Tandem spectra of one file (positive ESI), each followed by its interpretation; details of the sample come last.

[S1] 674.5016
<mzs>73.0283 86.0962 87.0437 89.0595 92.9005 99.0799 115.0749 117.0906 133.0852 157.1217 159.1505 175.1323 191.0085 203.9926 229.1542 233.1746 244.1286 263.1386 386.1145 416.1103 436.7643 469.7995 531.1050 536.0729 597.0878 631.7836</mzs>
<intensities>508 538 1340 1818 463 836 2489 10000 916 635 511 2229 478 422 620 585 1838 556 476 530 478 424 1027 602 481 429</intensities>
<ann>"C3H5O2+" "" "C4H7O2+" "C4H9O2+" "" "C6H11O+" "C6H11O2+" "C6H13O2+" "C6H13O3+" "C9H17O2+" "" "C9H19O3+" "" "" "" "C12H25O4+" "" "" "" "" "" "" "" "" "" ""</ann>
Result: Likely PPG (11), CC(O)COC(C)COC(C)COC(C)COC(C)COC(C)COC(C)COC(C)COC(C)COC(C)COC(C)CO or a close isomer (C33H68O12, [M+NH4]+). RT = 13.6 min.
Structure candidates for C33H68O12 [M+NH4]+, most likely first: PPG (11), CC(O)COC(C)COC(C)COC(C)COC(C)COC(C)COC(C)COC(C)COC(C)COC(C)COC(C)CO: 0.32; something else: 0.68

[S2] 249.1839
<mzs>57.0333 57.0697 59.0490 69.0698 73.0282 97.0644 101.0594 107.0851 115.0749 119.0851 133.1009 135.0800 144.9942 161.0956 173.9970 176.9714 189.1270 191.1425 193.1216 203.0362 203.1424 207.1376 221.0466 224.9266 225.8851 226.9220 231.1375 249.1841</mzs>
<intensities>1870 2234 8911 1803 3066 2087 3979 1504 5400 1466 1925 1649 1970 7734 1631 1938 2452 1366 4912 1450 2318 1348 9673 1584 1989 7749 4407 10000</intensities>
<ann>"C3H5O+" "C4H9+" "C3H7O+" "C5H9+" "C3H5O2+" "C6H9O+" "C5H9O2+" "C8H11+" "C6H11O2+" "C9H11+" "C10H13+" "C9H11O+" "" "C11H13O+" "" "" "C13H17O+" "C13H19O+" "C12H17O2+" "" "C14H19O+" "C13H19O2+" "" "" "" "" "" "C16H25O2+ precursor"</ann>
Result: Best ion formula, uncertain: C16H25O2+. RT = 13.7 min

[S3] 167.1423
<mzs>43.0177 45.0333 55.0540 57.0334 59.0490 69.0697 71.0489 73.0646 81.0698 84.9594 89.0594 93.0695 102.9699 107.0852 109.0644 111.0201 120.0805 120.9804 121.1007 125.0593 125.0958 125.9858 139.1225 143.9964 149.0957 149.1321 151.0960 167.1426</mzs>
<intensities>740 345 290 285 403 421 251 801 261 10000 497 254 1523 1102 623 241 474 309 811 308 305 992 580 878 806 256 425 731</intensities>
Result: Best ion formula, uncertain: C11H19O+. This spectrum alone may not be enough to confirm it. Some main peaks are unassigned, so the spectrum may be mixed. RT = 13.8 min

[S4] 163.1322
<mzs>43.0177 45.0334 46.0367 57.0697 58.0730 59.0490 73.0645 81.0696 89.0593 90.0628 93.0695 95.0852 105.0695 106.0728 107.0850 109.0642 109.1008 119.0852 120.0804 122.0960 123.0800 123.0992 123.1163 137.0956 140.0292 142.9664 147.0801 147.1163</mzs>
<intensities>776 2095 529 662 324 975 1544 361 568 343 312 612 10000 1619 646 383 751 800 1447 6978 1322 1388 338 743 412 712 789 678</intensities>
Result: Low-mass fragments fit 89.0593 C4H9O2+, 73.0645 C4H9O+, 59.0490 C3H7O+, 57.0697 C4H9+, 45.0334 C2H5O+. Formula: undetermined. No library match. RT = 13.8 min

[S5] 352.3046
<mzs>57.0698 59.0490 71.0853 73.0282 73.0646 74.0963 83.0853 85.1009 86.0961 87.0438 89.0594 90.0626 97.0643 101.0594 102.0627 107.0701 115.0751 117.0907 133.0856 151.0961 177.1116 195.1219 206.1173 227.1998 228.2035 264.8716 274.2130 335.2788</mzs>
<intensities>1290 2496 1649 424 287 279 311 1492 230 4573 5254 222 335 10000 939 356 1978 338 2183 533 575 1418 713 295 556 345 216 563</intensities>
<ann>"C4H9+" "C3H7O+" "C5H11+" "C3H5O2+" "" "" "" "C6H13+" "" "C4H7O2+" "" "" "" "C5H9O2+" "" "" "C6H11O2+" "" "" "C6H15O4+" "" "C8H19O5+" "" "" "" "" "" "C18H39O5+"</ann>
Result: [M+NH4]+ of C18H38O5; a weak lead is 2-[2-[2-(2-decoxyethoxy)ethoxy]ethoxy]ethanol, CCCCCCCCCCOCCOCCOCCOCCO or something close to it. Class: Organooxygen compounds. RT = 13.7 min

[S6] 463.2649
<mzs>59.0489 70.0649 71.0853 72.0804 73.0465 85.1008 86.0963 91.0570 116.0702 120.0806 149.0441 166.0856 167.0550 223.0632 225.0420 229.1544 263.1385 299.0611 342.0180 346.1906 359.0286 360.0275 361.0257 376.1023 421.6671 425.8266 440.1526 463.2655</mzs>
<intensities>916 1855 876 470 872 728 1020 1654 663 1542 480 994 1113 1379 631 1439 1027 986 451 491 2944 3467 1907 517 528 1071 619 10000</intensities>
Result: Likely siloxane background ion. RT = 13.7 min

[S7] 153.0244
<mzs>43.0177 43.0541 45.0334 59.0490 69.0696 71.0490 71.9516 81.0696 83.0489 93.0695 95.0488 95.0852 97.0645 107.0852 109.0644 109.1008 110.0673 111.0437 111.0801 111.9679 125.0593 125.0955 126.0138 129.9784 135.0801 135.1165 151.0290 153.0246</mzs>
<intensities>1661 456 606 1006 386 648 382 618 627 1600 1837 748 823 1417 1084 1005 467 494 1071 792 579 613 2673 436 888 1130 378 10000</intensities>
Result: Losses from the precursor: HCN to 126.0138. Formula: undetermined. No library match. RT = 13.6 min

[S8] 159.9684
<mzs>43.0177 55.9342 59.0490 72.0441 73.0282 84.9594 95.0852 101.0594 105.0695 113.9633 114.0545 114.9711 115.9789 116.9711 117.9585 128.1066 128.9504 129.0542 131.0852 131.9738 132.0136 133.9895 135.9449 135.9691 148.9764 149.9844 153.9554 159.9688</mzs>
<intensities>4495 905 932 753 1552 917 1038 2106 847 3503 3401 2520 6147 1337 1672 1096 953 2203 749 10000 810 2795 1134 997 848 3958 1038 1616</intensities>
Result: Reads as iron adduct ion (FeC3H6NO3+). RT = 13.6 min

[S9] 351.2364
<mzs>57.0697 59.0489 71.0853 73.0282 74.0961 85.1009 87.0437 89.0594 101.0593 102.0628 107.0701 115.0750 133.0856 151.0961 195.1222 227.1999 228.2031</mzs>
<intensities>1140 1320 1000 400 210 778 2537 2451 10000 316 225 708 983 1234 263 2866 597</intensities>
<ann>"C4H9+" "C3H7O+" "C5H11+" "C3H5O2+" "" "C6H13+" "C4H7O2+" "C4H9O2+" "C5H9O2+" "" "" "C6H11O2+" "C6H13O3+" "C6H15O4+" "" "C14H27O2+" ""</ann>
Result: C17H35O7+; most likely C17H34O7 as [M+H]+. No structure assigned. RT = 13.7 min

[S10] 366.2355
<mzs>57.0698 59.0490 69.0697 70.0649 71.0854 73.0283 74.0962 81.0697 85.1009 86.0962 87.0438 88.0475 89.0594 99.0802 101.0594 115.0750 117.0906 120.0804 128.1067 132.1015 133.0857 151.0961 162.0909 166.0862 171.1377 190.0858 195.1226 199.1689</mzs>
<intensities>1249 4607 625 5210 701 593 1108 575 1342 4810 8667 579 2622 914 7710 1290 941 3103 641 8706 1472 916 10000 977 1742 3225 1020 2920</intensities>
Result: Low-mass fragments fit 171.1377 C10H19O2+, 151.0961 C6H15O4+, 133.0857 C6H13O3+, 132.1015 C6H14NO2+, 128.1067 C7H14NO+, 120.0804 C8H10N+, 117.0906 C6H13O2+, 115.0750 C6H11O2+, 101.0594 C5H9O2+, 99.0802 C6H11O+, 89.0594 C4H9O2+, 87.0438 C4H7O2+, 86.0962 C5H12N+, 85.1009 C6H13+, 81.0697 C6H9+, 74.0962 C4H12N+, 73.0283 C3H5O2+, 71.0854 C5H11+, 70.0649 C4H8N+, 69.0697 C5H9+, 59.0490 C3H7O+, 57.0698 C4H9+. Formula: undetermined. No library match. RT = 13.7 min

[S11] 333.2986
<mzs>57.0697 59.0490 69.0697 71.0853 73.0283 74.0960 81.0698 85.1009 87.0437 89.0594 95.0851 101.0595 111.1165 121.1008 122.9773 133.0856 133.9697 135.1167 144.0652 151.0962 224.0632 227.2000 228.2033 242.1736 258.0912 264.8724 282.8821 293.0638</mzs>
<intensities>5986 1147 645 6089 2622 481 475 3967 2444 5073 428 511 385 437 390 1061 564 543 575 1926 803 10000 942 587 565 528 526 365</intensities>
<ann>"C4H9+" "C3H7O+" "C5H9+" "C5H11+" "C3H5O2+" "" "C6H9+" "C6H13+" "C4H7O2+" "" "C7H11+" "C5H9O2+" "" "C9H13+" "" "" "" "C10H15+" "" "C6H15O4+" "" "" "" "" "" "" "" ""</ann>
Result: Ion formula C19H41O4+; adduct and structure open. RT = 13.7 min

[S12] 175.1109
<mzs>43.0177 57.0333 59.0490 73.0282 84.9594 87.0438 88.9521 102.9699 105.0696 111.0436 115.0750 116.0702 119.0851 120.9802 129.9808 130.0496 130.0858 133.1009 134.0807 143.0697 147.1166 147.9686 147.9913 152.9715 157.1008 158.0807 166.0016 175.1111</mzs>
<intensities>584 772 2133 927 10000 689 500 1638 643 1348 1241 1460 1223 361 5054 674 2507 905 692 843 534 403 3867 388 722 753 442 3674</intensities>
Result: Best ion formula, uncertain: C12H15O+. This spectrum alone may not be enough to confirm it. Some main peaks are unassigned, so the spectrum may be mixed. RT = 13.6 min

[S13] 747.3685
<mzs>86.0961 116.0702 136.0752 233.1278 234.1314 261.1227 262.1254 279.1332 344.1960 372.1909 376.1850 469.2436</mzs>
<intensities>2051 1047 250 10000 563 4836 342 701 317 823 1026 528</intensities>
<ann>"C5H12N+" "C5H10NO2+" "" "C13H17N2O2+" "" "C14H17N2O3+" "" "C14H19N2O4+" "" "C20H26N3O4+" "C19H26N3O5+" "C25H33N4O5+"</ann>
Result: C39H51N6O9+; most likely C39H50N6O9 as [M+H]+. No structure assigned. RT = 13.7 min

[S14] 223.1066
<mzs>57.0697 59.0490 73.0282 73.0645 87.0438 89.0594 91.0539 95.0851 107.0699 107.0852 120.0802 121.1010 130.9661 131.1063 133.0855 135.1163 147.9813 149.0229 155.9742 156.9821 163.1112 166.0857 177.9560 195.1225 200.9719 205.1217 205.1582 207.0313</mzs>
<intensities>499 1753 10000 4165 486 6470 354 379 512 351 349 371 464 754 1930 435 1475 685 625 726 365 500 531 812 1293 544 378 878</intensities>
<ann>"C4H9+" "C3H7O+" "C3H5O2+" "C4H9O+" "C4H7O2+" "" "" "" "C4H11O3+" "" "" "" "" "" "" "C10H15+" "" "C8H5O3+" "" "" "" "C9H12NO2+" "" "" "" "" "" ""</ann>
Result: C11H15N2O3+; most likely C11H14N2O3 as [M+H]+. No structure assigned. RT = 13.7 min

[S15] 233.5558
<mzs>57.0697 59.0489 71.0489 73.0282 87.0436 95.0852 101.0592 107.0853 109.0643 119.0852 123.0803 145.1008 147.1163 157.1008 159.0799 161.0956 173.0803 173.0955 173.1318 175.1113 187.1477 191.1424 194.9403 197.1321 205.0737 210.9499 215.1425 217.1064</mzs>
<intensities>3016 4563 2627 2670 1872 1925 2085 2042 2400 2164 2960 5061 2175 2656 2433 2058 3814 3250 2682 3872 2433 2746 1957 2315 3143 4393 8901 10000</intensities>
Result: Formula: undetermined. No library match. RT = 13.8 min

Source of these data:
Sample origin: Archangium primigenium
MS platform: Orbitrap Fusion
This injection: method: Orbitrap Fusion
Title: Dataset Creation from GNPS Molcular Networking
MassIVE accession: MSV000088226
